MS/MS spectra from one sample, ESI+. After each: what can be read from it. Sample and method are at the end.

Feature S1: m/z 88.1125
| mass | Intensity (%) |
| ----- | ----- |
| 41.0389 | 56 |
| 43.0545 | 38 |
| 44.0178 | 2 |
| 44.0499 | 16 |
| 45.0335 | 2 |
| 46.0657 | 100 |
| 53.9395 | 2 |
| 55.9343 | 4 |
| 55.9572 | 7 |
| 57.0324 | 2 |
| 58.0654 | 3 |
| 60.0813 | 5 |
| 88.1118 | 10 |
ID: Losses from the precursor: C3H6 to 46.0657, C2H7N to 43.0545. Likely formula C5H13N ([M+H]+, ion C5H14N+). Likely class: Organonitrogen compounds.
Structure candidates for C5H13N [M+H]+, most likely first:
N-ethylpropan-1-amine, CCCNCC (0.16)
N,N-dimethylpropan-1-amine, CCCN(C)C (0.08)
N-ethylpropan-2-amine, CCNC(C)C (0.04)
methanidyl-methyl-propan-2-ylazanium, [CH2-][NH+](C)C(C)C (0.03)
something else (0.69)

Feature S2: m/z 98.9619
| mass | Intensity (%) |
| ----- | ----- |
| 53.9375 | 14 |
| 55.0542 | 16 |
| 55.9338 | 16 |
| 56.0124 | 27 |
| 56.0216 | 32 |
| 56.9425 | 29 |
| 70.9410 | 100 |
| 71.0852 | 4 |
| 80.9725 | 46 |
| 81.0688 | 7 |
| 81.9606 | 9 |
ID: Reads as inorganic or metal-containing ion.

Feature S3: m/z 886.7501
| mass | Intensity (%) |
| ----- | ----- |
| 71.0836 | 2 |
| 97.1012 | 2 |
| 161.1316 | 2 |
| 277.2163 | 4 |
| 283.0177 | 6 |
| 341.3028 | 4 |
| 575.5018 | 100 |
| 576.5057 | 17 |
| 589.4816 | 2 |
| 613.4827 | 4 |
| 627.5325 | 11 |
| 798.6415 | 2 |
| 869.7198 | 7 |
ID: No confident formula. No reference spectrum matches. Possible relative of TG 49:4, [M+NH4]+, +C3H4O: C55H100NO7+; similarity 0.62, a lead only.

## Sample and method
Organism or sample type: Homo sapiens
MS platform: 6545 Q-TOF LC/MS
Study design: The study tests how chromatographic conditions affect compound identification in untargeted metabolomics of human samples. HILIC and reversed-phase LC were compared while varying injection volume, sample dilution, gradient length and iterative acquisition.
Dose: 20 uL injection
Title: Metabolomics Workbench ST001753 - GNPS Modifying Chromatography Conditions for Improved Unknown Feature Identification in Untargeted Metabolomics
Tags: GNPS
Accession: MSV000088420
